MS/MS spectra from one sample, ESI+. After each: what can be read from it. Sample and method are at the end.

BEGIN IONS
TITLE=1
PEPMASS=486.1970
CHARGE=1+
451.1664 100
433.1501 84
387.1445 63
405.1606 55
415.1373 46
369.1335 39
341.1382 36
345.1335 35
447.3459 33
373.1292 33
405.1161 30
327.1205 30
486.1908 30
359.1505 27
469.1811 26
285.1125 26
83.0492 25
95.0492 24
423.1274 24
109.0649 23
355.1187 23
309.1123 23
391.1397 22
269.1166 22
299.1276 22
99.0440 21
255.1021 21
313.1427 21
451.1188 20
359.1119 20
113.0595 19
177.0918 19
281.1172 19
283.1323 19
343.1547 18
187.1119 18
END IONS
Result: Small ions: 113.0595 C6H9O2+, 109.0649 C7H9O+, 99.0440 C5H7O2+, 95.0492 C6H7O+, 83.0492 C5H7O+. No confident formula. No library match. RT = 4.2 min

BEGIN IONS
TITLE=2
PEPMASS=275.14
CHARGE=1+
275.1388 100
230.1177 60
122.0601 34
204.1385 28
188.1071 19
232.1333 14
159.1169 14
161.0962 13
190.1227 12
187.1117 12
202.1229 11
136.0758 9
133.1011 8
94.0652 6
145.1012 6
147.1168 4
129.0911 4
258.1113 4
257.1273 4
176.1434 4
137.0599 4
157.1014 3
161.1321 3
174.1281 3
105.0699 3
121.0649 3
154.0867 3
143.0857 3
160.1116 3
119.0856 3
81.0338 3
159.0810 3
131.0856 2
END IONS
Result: Small ions: 174.1281 C12H16N+, 161.1321 C12H17+, 159.1169 C12H15+, 157.1014 C12H13+, 147.1168 C11H15+, 145.1012 C11H13+, 137.0599 C8H9O2+, 136.0758 C8H10NO+, 133.1011 C10H13+, 129.0911 C7H13O2+, 122.0601 C7H8NO+, 121.0649 C8H9O+, 105.0699 C8H9+, 94.0652 C6H8N+. No confident formula. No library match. RT = 4.3 min

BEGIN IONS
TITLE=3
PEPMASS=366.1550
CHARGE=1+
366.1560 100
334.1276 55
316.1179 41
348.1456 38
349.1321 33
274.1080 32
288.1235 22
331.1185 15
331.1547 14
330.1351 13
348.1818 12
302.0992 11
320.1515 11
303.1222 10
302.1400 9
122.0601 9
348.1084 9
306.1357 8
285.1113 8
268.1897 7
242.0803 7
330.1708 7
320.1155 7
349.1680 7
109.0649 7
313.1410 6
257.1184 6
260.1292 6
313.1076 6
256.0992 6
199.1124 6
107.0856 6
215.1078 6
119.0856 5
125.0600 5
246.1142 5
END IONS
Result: Small ions: 125.0600 C7H9O2+, 122.0601 C7H8NO+, 119.0856 C9H11+, 109.0649 C7H9O+, 107.0856 C8H11+. No confident formula. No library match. RT = 4.3 min

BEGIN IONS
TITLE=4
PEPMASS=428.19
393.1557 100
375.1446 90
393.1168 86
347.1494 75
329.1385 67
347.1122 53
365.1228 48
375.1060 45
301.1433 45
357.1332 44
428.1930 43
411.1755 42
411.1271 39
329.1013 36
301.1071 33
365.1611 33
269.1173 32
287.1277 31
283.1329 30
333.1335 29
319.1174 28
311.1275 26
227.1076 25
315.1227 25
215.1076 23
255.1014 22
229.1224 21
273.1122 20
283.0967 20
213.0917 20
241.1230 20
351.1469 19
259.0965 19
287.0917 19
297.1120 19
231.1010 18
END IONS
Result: No confident formula. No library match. RT = 4.3 min

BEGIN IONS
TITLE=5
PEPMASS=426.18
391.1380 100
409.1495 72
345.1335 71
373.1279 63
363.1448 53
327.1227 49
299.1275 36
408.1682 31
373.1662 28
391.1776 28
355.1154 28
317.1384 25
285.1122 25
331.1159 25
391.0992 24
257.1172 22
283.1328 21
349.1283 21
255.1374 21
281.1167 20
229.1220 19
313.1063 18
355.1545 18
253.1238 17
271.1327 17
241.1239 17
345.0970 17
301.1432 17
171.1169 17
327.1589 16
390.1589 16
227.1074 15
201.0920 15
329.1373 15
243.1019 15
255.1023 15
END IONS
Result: Small ions: 171.1169 C13H15+. No confident formula. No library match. RT = 4.3 min

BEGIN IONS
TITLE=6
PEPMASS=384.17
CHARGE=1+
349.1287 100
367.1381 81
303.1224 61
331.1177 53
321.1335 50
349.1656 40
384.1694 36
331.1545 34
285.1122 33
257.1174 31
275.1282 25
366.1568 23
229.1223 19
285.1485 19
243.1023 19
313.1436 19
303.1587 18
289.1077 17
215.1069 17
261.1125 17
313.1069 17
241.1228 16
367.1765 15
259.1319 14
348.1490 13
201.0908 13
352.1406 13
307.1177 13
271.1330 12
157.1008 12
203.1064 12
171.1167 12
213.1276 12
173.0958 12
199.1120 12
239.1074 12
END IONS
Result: Likely metal adduct ion. RT = 4.3 min

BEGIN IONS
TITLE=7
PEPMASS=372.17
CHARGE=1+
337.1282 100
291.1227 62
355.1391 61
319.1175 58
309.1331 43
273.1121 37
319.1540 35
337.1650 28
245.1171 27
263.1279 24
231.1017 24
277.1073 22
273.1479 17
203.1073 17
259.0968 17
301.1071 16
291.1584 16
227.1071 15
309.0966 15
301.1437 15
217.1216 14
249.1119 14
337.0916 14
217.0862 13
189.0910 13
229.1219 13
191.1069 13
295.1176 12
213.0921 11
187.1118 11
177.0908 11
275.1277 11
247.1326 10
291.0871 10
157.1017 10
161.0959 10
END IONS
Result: Reads as calcium adduct ion (CaC16H30NO6+). RT = 4.4 min

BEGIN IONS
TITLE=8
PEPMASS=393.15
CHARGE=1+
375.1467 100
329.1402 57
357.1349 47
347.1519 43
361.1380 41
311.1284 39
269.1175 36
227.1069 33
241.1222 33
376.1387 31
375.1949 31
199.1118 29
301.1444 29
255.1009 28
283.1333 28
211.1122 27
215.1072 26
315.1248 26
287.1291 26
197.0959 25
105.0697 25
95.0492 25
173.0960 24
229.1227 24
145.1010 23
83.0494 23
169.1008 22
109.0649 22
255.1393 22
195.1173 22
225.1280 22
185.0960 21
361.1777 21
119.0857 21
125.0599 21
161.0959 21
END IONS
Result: Small ions: 169.1008 C13H13+, 145.1010 C11H13+, 125.0599 C7H9O2+, 119.0857 C9H11+, 109.0649 C7H9O+, 105.0697 C8H9+, 95.0492 C6H7O+, 83.0494 C5H7O+. No confident formula. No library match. RT = 4.4 min

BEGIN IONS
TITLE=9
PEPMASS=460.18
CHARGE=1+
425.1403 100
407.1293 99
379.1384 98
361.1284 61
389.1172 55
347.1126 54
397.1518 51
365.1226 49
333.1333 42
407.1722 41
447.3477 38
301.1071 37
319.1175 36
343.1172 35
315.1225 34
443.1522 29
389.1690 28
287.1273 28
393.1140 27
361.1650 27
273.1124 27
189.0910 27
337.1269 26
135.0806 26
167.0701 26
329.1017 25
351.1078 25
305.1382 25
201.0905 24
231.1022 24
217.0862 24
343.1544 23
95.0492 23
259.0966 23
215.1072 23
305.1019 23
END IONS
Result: Small ions: 135.0806 C9H11O+, 95.0492 C6H7O+. No confident formula. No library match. RT = 4.4 min

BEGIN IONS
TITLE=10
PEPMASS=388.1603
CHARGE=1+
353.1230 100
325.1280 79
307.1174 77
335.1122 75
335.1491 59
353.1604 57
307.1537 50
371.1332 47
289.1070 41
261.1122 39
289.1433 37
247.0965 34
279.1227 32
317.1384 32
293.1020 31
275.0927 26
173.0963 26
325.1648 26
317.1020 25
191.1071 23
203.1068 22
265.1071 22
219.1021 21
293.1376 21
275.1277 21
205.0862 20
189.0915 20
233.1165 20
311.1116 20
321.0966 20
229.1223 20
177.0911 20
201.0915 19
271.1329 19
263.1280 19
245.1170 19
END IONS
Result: No confident formula. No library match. RT = 4.4 min

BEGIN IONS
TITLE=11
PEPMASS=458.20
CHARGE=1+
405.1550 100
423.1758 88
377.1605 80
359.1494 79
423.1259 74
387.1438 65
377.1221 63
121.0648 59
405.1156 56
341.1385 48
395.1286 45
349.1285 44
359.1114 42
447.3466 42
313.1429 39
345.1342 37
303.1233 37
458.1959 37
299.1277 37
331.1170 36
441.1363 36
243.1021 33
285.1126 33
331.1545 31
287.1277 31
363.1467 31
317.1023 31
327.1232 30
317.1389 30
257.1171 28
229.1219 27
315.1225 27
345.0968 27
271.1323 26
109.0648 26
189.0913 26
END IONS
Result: Small ions: 121.0648 C8H9O+, 109.0648 C7H9O+. No confident formula. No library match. RT = 4.4 min

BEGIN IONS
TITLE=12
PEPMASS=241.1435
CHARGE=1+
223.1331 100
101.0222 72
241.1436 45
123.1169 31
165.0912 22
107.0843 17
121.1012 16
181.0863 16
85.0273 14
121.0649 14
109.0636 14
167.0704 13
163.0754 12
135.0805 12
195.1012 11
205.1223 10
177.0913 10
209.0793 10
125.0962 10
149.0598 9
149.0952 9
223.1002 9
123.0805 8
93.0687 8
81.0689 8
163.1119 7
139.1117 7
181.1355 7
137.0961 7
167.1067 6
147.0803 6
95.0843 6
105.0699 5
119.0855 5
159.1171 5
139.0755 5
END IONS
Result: Small ions: 167.0704 C9H11O3+, 165.0912 C10H13O2+, 163.1119 C11H15O+, 139.1117 C9H15O+, 137.0961 C9H13O+, 135.0805 C9H11O+, 125.0962 C8H13O+, 123.1169 C9H15+, 123.0805 C8H11O+, 121.1012 C9H13+, 121.0649 C8H9O+, 119.0855 C9H11+, 105.0699 C8H9+. No confident formula. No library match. RT = 4.4 min

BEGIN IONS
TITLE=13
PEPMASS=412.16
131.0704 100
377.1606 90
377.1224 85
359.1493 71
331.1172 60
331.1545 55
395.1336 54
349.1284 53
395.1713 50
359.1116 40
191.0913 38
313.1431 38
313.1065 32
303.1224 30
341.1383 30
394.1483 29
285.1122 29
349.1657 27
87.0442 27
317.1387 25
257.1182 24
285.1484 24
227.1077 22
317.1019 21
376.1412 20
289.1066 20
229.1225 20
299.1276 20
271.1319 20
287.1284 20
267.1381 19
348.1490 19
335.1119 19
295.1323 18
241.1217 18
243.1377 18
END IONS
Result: Small ions: 131.0704 C6H11O3+, 87.0442 C4H7O2+. No confident formula. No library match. RT = 4.5 min

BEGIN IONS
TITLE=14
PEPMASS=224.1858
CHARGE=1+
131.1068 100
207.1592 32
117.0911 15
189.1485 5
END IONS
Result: No confident formula. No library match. RT = 4.5 min

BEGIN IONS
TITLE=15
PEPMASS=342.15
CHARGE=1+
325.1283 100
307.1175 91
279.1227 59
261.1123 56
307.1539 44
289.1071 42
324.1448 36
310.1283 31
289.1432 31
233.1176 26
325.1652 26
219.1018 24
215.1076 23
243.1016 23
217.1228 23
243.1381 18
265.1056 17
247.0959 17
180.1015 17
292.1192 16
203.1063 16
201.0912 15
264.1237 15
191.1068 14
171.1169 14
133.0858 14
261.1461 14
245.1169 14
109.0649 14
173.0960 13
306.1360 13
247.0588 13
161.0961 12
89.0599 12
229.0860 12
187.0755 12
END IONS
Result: Reads as calcium adduct ion (CaC16H29NO2Cl+). RT = 4.5 min

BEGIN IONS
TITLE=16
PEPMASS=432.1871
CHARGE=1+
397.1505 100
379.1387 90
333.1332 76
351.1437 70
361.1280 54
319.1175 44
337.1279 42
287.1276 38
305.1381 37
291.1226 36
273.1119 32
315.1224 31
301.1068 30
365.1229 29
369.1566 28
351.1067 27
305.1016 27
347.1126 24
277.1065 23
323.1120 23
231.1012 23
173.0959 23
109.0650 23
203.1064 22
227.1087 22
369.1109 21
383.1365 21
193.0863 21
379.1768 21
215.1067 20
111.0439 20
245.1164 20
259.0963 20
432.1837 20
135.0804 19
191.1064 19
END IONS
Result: Small ions: 135.0804 C9H11O+, 111.0439 C6H7O2+, 109.0650 C7H9O+. No confident formula. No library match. RT = 4.6 min

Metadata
Source given for the study: environmental samples
Mass spectrometer: Q Exactive
Preparation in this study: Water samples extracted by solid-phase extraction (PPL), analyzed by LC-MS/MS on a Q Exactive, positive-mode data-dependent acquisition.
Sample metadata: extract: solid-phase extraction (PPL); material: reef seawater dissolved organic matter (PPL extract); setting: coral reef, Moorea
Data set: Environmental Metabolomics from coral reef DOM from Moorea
